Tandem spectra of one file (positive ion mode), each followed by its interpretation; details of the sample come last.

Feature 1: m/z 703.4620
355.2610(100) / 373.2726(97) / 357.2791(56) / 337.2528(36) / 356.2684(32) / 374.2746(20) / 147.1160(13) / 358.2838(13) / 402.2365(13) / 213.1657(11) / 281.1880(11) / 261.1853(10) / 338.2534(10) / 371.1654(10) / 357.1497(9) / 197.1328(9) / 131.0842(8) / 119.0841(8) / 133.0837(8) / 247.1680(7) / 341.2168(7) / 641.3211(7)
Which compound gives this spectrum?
Small ions: 147.1160 C11H15+, 131.0842 C10H11+, 119.0841 C9H11+. RT 5.4 min.

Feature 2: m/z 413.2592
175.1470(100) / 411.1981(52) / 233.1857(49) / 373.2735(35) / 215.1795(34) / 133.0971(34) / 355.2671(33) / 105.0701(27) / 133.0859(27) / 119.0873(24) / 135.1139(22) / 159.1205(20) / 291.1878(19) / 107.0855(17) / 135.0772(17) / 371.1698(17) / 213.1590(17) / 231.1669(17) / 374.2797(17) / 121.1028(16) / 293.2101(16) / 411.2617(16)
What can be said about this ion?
Small ions: 133.0859 C6H13O3+, 107.0855 C8H11+, 105.0701 C8H9+. RT 5.4 min.

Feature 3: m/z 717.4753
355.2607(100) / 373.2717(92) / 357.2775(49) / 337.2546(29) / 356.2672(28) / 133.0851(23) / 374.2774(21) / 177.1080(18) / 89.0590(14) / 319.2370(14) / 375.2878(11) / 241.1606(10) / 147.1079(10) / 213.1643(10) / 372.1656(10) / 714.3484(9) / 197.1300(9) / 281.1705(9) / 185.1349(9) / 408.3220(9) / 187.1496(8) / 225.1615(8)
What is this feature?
Best ion formula, uncertain: C36H70NaO12+. The call may need more than this one scan. RT 5.4 min.
Possible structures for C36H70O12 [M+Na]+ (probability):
- 0.23 CCCCCCCCCCCCCCCCCC(=O)OCCOCCOCCOCCOCCOCCOCCOCCOCC(=O)O
- 0.77 other
Fragment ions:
- 89.0590 C4H9O2+
- 133.0851 C6H13O3+
- 225.1615 C17H21+
- 281.1705 C14H26NaO4+
- 337.2546 C17H37O6+
- 355.2607 C24H35O2+
- 357.2775 C24H37O2+
- 373.2717 C24H37O3+
- 375.2878 C24H39O3+

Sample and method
Organism: Homo sapiens
Acquired on: maXis
Study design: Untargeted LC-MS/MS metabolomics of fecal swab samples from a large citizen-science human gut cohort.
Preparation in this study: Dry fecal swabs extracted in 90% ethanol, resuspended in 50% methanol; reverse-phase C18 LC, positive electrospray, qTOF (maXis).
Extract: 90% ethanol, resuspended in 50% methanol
Material: feces
Dataset: AmericanGut3K dataset
MassIVE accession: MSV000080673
